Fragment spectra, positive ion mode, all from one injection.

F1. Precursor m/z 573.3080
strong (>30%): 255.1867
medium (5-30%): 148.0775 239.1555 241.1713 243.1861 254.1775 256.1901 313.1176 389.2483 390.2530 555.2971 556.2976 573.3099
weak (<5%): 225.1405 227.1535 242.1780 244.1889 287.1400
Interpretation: Mass differences fit H2O to 555.2971. Candidate ion formulas, none certain: C33H41N4O5+, score 0.17. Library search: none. RT = 4.6 min

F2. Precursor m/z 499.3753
strong (>30%): 293.2140 [C18H29O3+] 499.3752 [C27H51N2O6+ precursor]
medium (5-30%): 156.1034 [C8H14NO2+] 172.0957 225.1599 [C12H21N2O2+] 243.1716 [C12H23N2O3+] 294.2177 331.1665 345.1450 392.2859 410.2895 [C23H40NO5+ (loss of C4H11NO)] 428.3025 [C23H42NO6+ (loss of C4H9N)] 463.3567 [C27H47N2O4+ (loss of 2 H2O)] 465.3687 466.3721 467.2079 481.3641 [C27H49N2O5+ (loss of H2O)] 483.3706
Interpretation: Ion formula probably C27H51N2O6+. (p = 0.76). RT = 4.6 min

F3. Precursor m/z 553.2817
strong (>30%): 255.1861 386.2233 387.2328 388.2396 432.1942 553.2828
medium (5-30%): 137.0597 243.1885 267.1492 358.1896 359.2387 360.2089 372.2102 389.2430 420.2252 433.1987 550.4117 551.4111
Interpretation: Candidate ion formulas, none certain: C33H37N4O4+, score 0.11. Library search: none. RT = 5.1 min

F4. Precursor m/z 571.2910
strong (>30%): 146.0607 [C9H8NO+] 255.1510 [C16H19N2O+] 283.1447 [C17H19N2O2+] 289.1544 434.2067 [C25H28N3O4+]
medium (5-30%): 150.0955 181.0829 [C5H13N2O5+] 237.1125 271.1422 [C11H19N4O4+] 284.1466 287.1396 [C16H19N2O3+] 299.1385 374.1883 [C23H24N3O2+] 380.1945 392.1996 435.2122 569.2801 571.2961 [C33H39N4O5+ precursor]
Interpretation: Ion formula probably C33H39N4O5+. (p = 0.74). RT = 5.4 min

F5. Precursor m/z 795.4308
strong (>30%): 206.1185 [C12H16NO2+] 629.3730 630.3713 [C41H48N3O3+] 647.3822 648.3852 795.4297 [C46H59N4O8+ precursor]
medium (5-30%): 207.1212 277.1919 [C16H25N2O2+] 278.1956 425.2446 482.3015 631.3705 649.3850
weak (<5%): 107.0497 426.2506 483.3064 499.3362
Interpretation: Tentatively O=C(CCc1ccc(O)cc1)NCCCN(CCCCN(CCCNC(=O)CCc1ccc(O)cc1)C(=O)CCc1ccc(O)cc1)C(=O)CCc1ccc(O)cc1 (C46H58N4O8, [M+H]+). (p = 0.54). RT = 4.5 min.
Possible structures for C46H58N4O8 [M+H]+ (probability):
O=C(CCc1ccc(O)cc1)NCCCN(CCCCN(CCCNC(=O)CCc1ccc(O)cc1)C(=O)CCc1ccc(O)cc1)C(=O)CCc1ccc(O)cc1 (54%)
other (46%)

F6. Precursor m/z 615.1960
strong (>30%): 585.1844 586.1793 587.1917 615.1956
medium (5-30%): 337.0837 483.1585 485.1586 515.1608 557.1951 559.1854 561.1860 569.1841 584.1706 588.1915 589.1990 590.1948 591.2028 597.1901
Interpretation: Mass differences fit H2O to 597.1901, HCN to 588.1915, CH2O to 585.1844, C5H8O4 to 483.1585. Formula: undetermined. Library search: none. RT = 6.2 min

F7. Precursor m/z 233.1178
strong (>30%): 121.0291 [C7H5O2+] 149.0607 [C9H9O2+ (loss of C5H8O)]
medium (5-30%): 93.0701 [C7H9+] 95.0518 97.0653 [C6H9O+] 107.0855 [C8H11+] 122.0341 150.0638 205.1234 [C13H17O2+ (loss of CO)]
weak (<5%): 105.0684 149.1366
Interpretation: Ion formula C14H17O3+; adduct and structure open. This scan alone may not settle the call. (p = 0.96). RT = 4.8 min

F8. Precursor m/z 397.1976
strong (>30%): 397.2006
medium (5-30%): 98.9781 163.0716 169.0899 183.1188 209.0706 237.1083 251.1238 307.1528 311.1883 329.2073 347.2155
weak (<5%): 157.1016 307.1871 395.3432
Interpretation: Ion formula probably C22H30NaO5+. This scan alone may not settle the call. RT = 6.3 min

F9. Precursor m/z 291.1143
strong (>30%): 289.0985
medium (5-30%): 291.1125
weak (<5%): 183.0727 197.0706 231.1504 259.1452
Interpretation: Ion formula probably C18H15N2O2+. RT = 4.7 min

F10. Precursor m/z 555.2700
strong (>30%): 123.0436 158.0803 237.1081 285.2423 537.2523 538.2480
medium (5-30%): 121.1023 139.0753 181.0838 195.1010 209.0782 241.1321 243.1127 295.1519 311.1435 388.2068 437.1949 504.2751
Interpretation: Mass differences fit NH3 to 538.2480. Fragments with one fitting formula: 121.1023 C9H13+. Formula: undetermined. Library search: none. RT = 5.8 min

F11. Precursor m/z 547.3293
strong (>30%): 255.1491 422.2435 [C25H32N3O3+] 547.3315 [C32H43N4O4+ precursor]
medium (5-30%): 123.0449 137.0596 [C8H9O2+] 180.1404 [C11H18NO+] 256.1581 271.1139 [C20H15O+] 294.2053 [C17H28NO3+] 311.1424 336.2651 [C19H34N3O2+] 357.1590 423.2491 424.2491 450.3235 509.3096 545.2585 545.3555
Interpretation: Likely formula C32H42N4O4 ([M+H]+, ion C32H43N4O4+). (p = 0.76). RT = 5.2 min

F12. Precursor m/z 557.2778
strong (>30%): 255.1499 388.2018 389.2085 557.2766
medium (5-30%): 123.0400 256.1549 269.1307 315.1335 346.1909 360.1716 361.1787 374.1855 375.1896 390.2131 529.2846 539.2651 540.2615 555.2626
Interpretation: Mass differences fit CO to 529.2846. Candidate ion formulas, none certain: C32H37N4O5+, score 0.10. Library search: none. RT = 5.4 min

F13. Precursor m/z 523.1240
strong (>30%): 315.0869 [C17H15O6+] 523.1215 [C27H23O11+ precursor]
medium (5-30%): 137.0621 177.0195 [C9H5O4+] 267.1221 313.0722 [C17H13O6+] 316.0907 329.0675 [C17H13O7+] 330.0650 331.0777 417.0990 [C24H17O7+] 418.1059 431.0840 433.0899 446.1037 462.0958 463.1030 [C25H19O9+ (loss of C2H4O2)] 477.1232 [C26H21O9+ (loss of CH2O2)]
Interpretation: Likely formula C27H22O11 ([M+H]+, ion C27H23O11+). (p = 0.89). RT = 5.0 min

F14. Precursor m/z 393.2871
strong (>30%): 376.2599 [C21H34N3O3+ (loss of NH3)]
medium (5-30%): 275.1767 [C16H23N2O2+] 292.2052 [C16H26N3O2+] 293.1871 [C16H25N2O3+] 302.1895 377.2646
weak (<5%): 209.1273 210.1175 303.1947 358.2487 378.2671
Interpretation: Tentatively CC(C)(C)C(=O)Nc1cc(NC(=O)C(C)(C)C)cc(NC(=O)C(C)(C)C)c1 (C21H33N3O3, [M+NH4]+). (p = 0.67). RT = 5.5 min.
Possible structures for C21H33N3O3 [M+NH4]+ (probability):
CC(C)(C)C(=O)Nc1cc(NC(=O)C(C)(C)C)cc(NC(=O)C(C)(C)C)c1 (67%)
N-[3,5-bis(2-methylbutanoylamino)phenyl]-2-methylbutanamide, CCC(C)C(=O)Nc1cc(NC(=O)C(C)CC)cc(NC(=O)C(C)CC)c1 (5%)
other (28%)

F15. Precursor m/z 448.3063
strong (>30%): 448.3055 [C26H42NO5+ precursor]
medium (5-30%): 109.1024 [C8H13+] 130.0518 [C5H8NO3+] 157.0189 188.0575 [C7H10NO5+] 205.0802 211.0781 [C14H11O2+] 269.1076 287.1211 406.3069
weak (<5%): 221.1181 [C13H17O3+] 254.1404 [C13H20NO4+] 305.1415 [C17H21O5+] 391.2762 446.2732
Interpretation: Ion formula probably C26H42NO5+. (p = 0.61). RT = 4.8 min.
Possible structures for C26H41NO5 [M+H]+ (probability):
CC(=O)C1CCC2C3CCC4CC(OC(=O)CCC(N)C(=O)O)CCC4(C)C3CCC12C (13%)
other (87%)

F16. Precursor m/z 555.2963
strong (>30%): 255.1519 [C16H19N2O+] 281.1280 555.2941 [C33H39N4O4+ precursor]
medium (5-30%): 122.0980 [C8H12N+] 146.0621 [C9H8NO+] 148.0760 [C9H10NO+] 166.0888 237.1121 257.1657 [C16H21N2O+] 259.1458 [C15H19N2O2+] 285.2410 293.1273 [C13H17N4O4+] 299.1410 [C17H19N2O3+] 311.1366 374.1860 [C23H24N3O2+] 388.2032 [C24H26N3O2+] 390.2085 [C25H28NO3+] 402.2148
Interpretation: Likely formula C33H38N4O4 ([M+H]+, ion C33H39N4O4+). (p = 0.75). RT = 5.7 min

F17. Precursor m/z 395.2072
strong (>30%): 165.0551 [C9H9O3+] 175.0397 [C10H7O3+] 359.1879 [C21H27O5+ (loss of 2 H2O)]
medium (5-30%): 81.0710 [C6H9+] 121.1016 [C9H13+] 123.0456 149.0592 [C9H9O2+] 149.1337 [C11H17+] 167.1461 191.0719 [C11H11O3+] 195.1376 [C12H19O2+] 215.0697 [C13H11O3+] 237.1093 243.1003 317.1731 331.1890 341.1709 360.1880
Interpretation: Likely formula C21H30O7 ([M+H]+, ion C21H31O7+). (p = 0.81). RT = 4.9 min

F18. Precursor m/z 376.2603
strong (>30%): 376.2601 [C21H34N3O3+ precursor]
medium (5-30%): 209.1289 [C11H17N2O2+] 218.1295 [C12H16N3O+] 275.1761 [C16H23N2O2+ (piece *c1cc(NC(=O)C(C)(C)C)cc(NC(=O)C(C)(C)C)c1)] 292.2025 [C16H26N3O2+ (piece *Nc1cc(NC(=O)C(C)(C)C)cc(NC(=O)C(C)(C)C)c1)] 293.1883 [C16H25N2O3+ (loss of C5H9N)] 302.1878 [C17H24N3O2+ (loss of C4H10O)] 303.1911
weak (<5%): 125.0700 126.0546 [C6H8NO2+] 191.1181 [C11H15N2O+] 208.1432 210.1292 219.1154 [C12H15N2O2+] 274.1927 [C16H24N3O+] 276.1812 294.1884 [C20H24NO+ (loss of CH10N2O2)] 358.2518 [C21H32N3O2+ (loss of H2O)]
Interpretation: Likely CC(C)(C)C(=O)Nc1cc(NC(=O)C(C)(C)C)cc(NC(=O)C(C)(C)C)c1 (C21H33N3O3, [M+H]+). (p = 0.71). RT = 5.5 min.
Possible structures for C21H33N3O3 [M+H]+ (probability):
CC(C)(C)C(=O)Nc1cc(NC(=O)C(C)(C)C)cc(NC(=O)C(C)(C)C)c1 (71%)
other (29%)

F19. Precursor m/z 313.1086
strong (>30%): 253.0861 [C16H13O3+ (loss of C2H4O2)]
medium (5-30%): 101.0602 [C5H9O2+] 147.1206 151.1151 159.1172 225.0955 229.1163 237.1147 251.0944 254.0912 269.1087 287.1193 295.0996 [C18H15O4+ (loss of H2O)] 311.0589 311.1450
weak (<5%): 176.0358 191.0600 306.1328
Interpretation: Likely formula C18H16O5 ([M+H]+, ion C18H17O5+). (p = 0.70). RT = 4.7 min

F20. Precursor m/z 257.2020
strong (>30%): 134.0973 [C9H12N+] 198.1162 213.1396 [C14H17N2+ (loss of C3H8)] 227.1554 [C15H19N2+ (loss of C2H6)] 257.2011 [C17H25N2+ precursor]
medium (5-30%): 122.0970 [C8H12N+] 135.1011 136.1125 [C9H14N+] 172.1122 [C12H14N+ (loss of C5H11N)] 184.1016 186.1268 196.1134 199.1216 212.1327 214.1436 228.1624 229.1709 [C15H21N2+ (loss of C2H4)] 242.1797
Interpretation: Tentatively CCC1=C(C)C(=Cc2[nH]c(C)c(CC)c2C)N=C1C or a related isomer (C17H24N2, [M+H]+). (p = 0.52). RT = 5.1 min.
Possible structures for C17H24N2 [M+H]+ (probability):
CCC1=C(C)C(=Cc2[nH]c(C)c(CC)c2C)N=C1C (31%)
CCC1=C(C)C(C)=NC1=Cc1[nH]c(C)c(CC)c1C (14%)
CCC1=C(CC)C(=Cc2[nH]cc(CC)c2CC)N=C1 (6%)
CCC1=C(C)C(C)=NC1=Cc1[nH]c(C)c(C)c1CC (4%)
other (45%)

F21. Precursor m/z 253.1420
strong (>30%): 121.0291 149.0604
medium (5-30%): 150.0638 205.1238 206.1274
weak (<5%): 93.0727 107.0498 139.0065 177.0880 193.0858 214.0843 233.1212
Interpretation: Ion formula C12H22NaO4+; adduct and structure open. This ion alone may not settle the call. RT = 4.8 min

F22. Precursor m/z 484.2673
strong (>30%): 299.2595 [C18H35O3+]
medium (5-30%): 88.0400 [C3H6NO2+] 95.0889 98.9844 [H4O4P+] 109.1004 [C8H13+] 130.0492 [C5H8NO3+] 142.0540 155.0098 173.0224 [C3H10O6P+] 181.0849 237.1126 295.1536 300.2607 312.2552 [C18H34NO3+] 379.2155 [C21H31O6+]
weak (<5%): 81.0708 [C6H9+] 205.0838 301.2613
Interpretation: Tentatively the lipid LPS 15:0 (C21H42NO9P, [M+H]+). (p = 0.58). RT = 6.0 min

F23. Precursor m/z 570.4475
strong (>30%): 552.4375 [C31H58N3O5+ (loss of H2O)] 570.4467 [C31H60N3O6+ precursor]
medium (5-30%): 142.1242 [C8H16NO+] 244.2404 [C13H30N3O+] 255.1857 [C17H23N2+] 265.1317 314.2438 [C16H32N3O3+] 432.1926 433.2021 446.2066 539.2653 553.4385
weak (<5%): 227.2118 [C13H27N2O+] 286.2505 [C15H32N3O2+] 434.2019 465.3656 534.4227 555.2619
Interpretation: Ion formula probably C31H60N3O6+. (p = 0.53). RT = 4.8 min

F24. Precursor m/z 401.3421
strong (>30%): 383.3313 [C27H43O+ (loss of H2O)] 399.2464
medium (5-30%): 81.0702 [C6H9+] 107.0863 [C8H11+] 109.1008 [C8H13+] 123.0424 133.1000 145.1014 [C11H13+] 147.1143 159.1172 [C12H15+] 161.1336 [C12H17+] 187.1506 [C14H19+] 201.1633 [C15H21+] 213.1625 255.2113 [C19H27+] 275.2365 [C19H31O+] 384.3380 398.2399
Interpretation: Ion formula C27H45O2+; adduct and structure open. Likely class: Steroids and steroid derivatives. (p = 0.99). RT = 5.5 min.
Possible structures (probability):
alfacalcidol, C=C1C(=CC=C2CCCC3(C)C2CCC3C(C)CCCC(C)C)CC(O)CC1O as [M+H]+ (10%)
cholest-5-ene-3beta,7alpha,26-triol, CC(CO)CCCC(C)C1CCC2C3C(O)C=C4CC(O)CCC4(C)C3CCC12C as [M+H-H2O]+ (7%)
CC(C)=CCC(O)C(C)C1CCC2C3CC=C4CC(O)CCC4(C)C3CCC12C as [M+H]+ (6%)
25-epoxycholesterol, CC(CCC1OC1(C)C)C1CCC2C3CC=C4CC(O)CCC4(C)C3CCC12C as [M+H]+ (4%)
other (73%)

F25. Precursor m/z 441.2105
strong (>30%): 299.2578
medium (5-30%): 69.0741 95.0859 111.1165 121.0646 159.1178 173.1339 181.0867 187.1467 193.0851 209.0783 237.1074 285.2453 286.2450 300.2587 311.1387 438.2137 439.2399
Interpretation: Fragments with one fitting formula: 173.1339 C13H17+, 159.1178 C12H15+, 111.1165 C8H15+. Formula: undetermined. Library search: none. RT = 5.9 min

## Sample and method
Species: Ceratotherium simum simum
Instrument: maXis
Study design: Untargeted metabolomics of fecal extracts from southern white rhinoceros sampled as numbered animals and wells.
Preparation in this study: Fecal extracts from a standard methanol extraction; C18 reversed-phase UHPLC with positive-mode LC-MS/MS on a Bruker maXis Impact.
This injection: extract: methanol; material: feces; method: C18 RP-UHPLC, positive mode, Bruker maXis Impact
Data set: SD Zoo - TheWilds - Maxis
Repository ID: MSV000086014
